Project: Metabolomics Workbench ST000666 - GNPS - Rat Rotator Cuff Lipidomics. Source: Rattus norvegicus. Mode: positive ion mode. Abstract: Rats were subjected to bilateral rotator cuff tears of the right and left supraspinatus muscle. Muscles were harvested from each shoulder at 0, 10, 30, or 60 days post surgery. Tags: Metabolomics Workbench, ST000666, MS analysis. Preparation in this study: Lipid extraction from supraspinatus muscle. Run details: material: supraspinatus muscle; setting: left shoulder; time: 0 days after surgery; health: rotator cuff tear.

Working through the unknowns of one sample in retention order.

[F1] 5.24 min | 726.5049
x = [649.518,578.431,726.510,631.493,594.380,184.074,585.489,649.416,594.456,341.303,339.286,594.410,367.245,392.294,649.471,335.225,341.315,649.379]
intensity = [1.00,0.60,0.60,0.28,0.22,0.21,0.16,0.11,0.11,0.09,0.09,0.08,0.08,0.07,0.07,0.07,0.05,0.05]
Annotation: Ion formula probably C40H73NO8P+.
Fragment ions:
- 585.489 C38H65O4+
- 726.510 C40H73NO8P+ precursor

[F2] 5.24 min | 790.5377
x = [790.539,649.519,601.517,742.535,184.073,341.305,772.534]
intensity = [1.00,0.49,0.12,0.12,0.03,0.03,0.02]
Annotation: Ion formula probably C45H77NO8P+.
Fragment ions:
- 341.305 C21H41O3+
- 601.517 C39H69O4+
- 649.519 C43H69O4+
- 790.539 C45H77NO8P+ precursor

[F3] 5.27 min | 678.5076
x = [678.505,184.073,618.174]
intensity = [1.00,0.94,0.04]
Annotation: Probably PC 28:0, C36H72NO8P, as [M+H]+.

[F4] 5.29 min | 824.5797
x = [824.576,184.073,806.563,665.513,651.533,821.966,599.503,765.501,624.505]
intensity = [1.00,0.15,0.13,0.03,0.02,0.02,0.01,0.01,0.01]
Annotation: Ion formula probably C46H83NO9P+.
Fragment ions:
- 599.503 C39H67O4+
- 824.576 C46H83NO9P+ precursor

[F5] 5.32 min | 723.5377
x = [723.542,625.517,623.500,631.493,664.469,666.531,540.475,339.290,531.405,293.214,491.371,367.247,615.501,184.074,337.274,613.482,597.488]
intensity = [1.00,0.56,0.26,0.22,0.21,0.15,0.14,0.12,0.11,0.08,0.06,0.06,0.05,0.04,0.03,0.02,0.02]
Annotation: Ion formula probably C39H77N2NaO6P+. Likely class: Sphingolipids.
Fragment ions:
- 664.469 C36H68NNaO6P+ loss of C3H9N
- 723.542 C39H77N2NaO6P+ precursor

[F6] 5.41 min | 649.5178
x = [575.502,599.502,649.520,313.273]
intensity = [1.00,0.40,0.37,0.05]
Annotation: Ion formula probably C43H69O4+.

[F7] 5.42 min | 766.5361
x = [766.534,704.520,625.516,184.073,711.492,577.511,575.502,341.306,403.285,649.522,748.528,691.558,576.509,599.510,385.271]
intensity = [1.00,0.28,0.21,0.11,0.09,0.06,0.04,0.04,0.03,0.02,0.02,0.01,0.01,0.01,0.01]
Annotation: Ion formula probably C43H77NO8P+.

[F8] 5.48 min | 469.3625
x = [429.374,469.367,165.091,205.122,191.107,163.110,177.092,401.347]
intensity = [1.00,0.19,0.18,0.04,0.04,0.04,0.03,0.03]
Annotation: C29H50NaO3+; most likely C29H50O3 as [M+Na]+. No structure assigned.
Fragment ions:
- 165.091 C10H13O2+
- 191.107 C12H15O2+
- 205.122 C13H17O2+
- 429.374 C29H49O2+ loss of HNaO
- 469.367 C29H50NaO3+ precursor
Structure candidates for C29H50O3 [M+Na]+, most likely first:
- Cc1c(O)c(C)c2c(c1CO)OC(C)(CCCC(C)CCCC(C)CCCC(C)C)CC2, p=0.15
- 13-hydroxy-alpha-tocopherol, Cc1c(C)c2c(c(C)c1O)CCC(C)(CCCC(C)CCCC(C)CCCC(C)CO)O2, p=0.10
- Tocopherylquinone, CC1=C(C)C(=O)C(CCC(C)(O)CCCC(C)CCCC(C)CCCC(C)C)=C(C)C1=O, p=0.09
- Cc1c(C)c2c(c(C)c1O)CCC(C)(CCCC(C)CCCC(C)CCCC(C)(C)O)O2, p=0.07
- other, p=0.59

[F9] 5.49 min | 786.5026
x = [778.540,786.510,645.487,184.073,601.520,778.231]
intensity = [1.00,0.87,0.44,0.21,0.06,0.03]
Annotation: Ion formula probably C45H73NO8P+. A better scan would help confirm this.

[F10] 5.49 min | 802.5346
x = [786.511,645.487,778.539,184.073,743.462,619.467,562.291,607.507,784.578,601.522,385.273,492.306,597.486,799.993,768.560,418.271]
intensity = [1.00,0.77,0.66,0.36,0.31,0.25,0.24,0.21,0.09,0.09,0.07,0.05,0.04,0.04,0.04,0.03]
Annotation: Probably PC 38:8, C46H76NO8P, as [M+H]+.
Fragment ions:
- 492.306 C24H47NO7P+
- 562.291 C30H45NO7P+
- 743.462 C43H68O8P+ loss of C3H9N
- 786.511 C45H73NO8P+ loss of CH4

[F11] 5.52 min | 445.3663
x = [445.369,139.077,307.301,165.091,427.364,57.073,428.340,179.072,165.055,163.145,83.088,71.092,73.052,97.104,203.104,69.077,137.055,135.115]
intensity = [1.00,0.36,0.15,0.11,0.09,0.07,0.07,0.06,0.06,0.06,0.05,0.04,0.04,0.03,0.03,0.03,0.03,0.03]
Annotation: Ion formula C29H49O3+; adduct and structure open. A better scan would help confirm this.

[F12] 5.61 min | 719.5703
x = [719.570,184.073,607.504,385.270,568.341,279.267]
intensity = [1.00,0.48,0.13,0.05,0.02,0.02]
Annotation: C39H80N2O7P+; most likely C39H79N2O7P as [M+H]+. No structure assigned. A better scan would help confirm this.

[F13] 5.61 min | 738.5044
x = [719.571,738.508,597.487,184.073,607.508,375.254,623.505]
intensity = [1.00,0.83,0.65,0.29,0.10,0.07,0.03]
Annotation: Ion formula probably C41H73NO8P+. A better scan would help confirm this.

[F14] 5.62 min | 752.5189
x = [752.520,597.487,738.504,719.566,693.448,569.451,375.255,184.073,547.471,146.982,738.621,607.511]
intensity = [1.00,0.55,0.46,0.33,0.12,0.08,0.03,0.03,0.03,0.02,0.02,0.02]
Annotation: Probably PC 34:5, C42H74NO8P, as [M+H]+.
Fragment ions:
- 375.255 C23H35O4+
- 547.471 C35H63O4+
- 693.448 C39H66O8P+ loss of C3H9N
- 738.504 C41H73NO8P+ loss of CH2
- 752.520 C42H75NO8P+ precursor

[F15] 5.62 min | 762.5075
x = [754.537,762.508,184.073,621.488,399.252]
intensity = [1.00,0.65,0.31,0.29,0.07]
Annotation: Ion formula probably C43H73NO8P+. A better scan would help confirm this.

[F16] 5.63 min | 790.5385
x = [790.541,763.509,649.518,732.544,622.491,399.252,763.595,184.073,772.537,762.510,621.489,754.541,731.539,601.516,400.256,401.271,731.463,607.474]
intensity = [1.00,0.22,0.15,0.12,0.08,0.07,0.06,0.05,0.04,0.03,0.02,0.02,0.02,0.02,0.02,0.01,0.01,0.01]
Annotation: Ion formula probably C45H77NO8P+.

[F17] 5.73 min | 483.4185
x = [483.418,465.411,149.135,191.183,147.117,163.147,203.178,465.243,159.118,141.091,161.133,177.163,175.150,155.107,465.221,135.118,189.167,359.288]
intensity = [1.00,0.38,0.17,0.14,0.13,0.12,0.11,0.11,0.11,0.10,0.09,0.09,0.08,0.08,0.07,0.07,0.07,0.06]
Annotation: Ion formula probably C33H55O2+.

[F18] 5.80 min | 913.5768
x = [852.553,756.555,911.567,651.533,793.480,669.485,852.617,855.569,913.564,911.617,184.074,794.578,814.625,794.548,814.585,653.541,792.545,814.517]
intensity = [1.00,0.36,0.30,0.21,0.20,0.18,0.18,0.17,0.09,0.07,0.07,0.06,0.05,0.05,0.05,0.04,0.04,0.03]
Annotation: A weak lead: PI 40:5, C49H85O13P, [M+H]+. A better scan would help confirm this.
Fragment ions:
- 669.485 C38H70O7P+
- 852.553 C47H81O11P+•

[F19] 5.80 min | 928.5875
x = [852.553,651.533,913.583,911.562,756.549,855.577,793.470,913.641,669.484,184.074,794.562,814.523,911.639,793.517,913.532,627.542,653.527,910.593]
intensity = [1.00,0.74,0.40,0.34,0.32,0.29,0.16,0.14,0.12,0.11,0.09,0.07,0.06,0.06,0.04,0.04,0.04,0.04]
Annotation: Ion formula probably C49H87NO13P+. A better scan would help confirm this.
Fragment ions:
- 669.484 C38H70O7P+
- 793.517 C48H74O7P+
- 814.523 C43H77NO11P+
- 852.553 C47H81O11P+•
- 855.577 C47H84O11P+ loss of C2H3NO2
- 911.562 C49H84O13P+ loss of NH3

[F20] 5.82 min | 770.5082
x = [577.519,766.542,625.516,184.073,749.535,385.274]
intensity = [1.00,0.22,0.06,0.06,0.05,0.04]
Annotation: Ion formula probably C45H73NO7P+. A better scan would help confirm this.
Fragment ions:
- 577.519 C37H69O4+
- 625.516 C41H69O4+

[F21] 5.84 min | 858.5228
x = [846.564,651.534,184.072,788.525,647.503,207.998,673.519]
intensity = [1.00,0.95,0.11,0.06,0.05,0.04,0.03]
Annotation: Ion formula C46H78NNaO10P+; adduct and structure open. Likely class: Glycerophospholipids. This ion alone may not settle the call.

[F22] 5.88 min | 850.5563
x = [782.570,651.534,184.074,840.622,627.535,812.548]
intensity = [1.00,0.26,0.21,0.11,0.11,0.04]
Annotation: [M+H]+ of C47H80NO10P; a weak lead is CCC=CCC=CCC=CCC=CCC=CCC=CCCC(=O)OC(COC(=O)CCCCCCCCCCCCCCCCC)COP(=O)(O)OCCNCC(=O)O or something close to it. A better scan would help confirm this.
Fragment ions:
- 627.535 C41H71O4+
Structure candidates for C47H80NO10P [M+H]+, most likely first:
- CCC=CCC=CCC=CCC=CCC=CCC=CCCC(=O)OC(COC(=O)CCCCCCCCCCCCCCCCC)COP(=O)(O)OCCNCC(=O)O, p=0.57
- CCC=CCC=CCC=CCC=CCC=CCC=CCCC(=O)OC(COC(=O)CCCCCCCCCCCCCCCCC)COP(=O)(O)OCC(N)C(=O)OC (in silico), p=0.03
- other, p=0.40

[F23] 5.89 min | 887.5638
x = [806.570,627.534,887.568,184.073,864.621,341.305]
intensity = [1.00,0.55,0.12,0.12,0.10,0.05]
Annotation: Ion formula C47H84O13P+; adduct and structure open. A better scan would help confirm this.

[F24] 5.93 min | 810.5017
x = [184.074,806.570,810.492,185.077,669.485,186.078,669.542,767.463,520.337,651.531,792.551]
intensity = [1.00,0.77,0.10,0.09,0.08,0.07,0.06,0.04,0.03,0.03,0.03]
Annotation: Ion formula probably C45H74NNaO8P+. Likely class: Glycerophospholipids. This ion alone may not settle the call.
Fragment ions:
- 669.485 C43H66NaO4+

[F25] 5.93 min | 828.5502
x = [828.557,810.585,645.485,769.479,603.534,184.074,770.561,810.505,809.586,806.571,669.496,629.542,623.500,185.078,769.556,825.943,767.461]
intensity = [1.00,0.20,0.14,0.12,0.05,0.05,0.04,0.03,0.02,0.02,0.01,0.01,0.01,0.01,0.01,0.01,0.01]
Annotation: Ion formula probably C46H80NNaO8P+.
Fragment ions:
- 669.496 C40H71NaO4P+
- 769.479 C43H71NaO8P+ loss of C3H9N
- 828.557 C46H80NNaO8P+ precursor
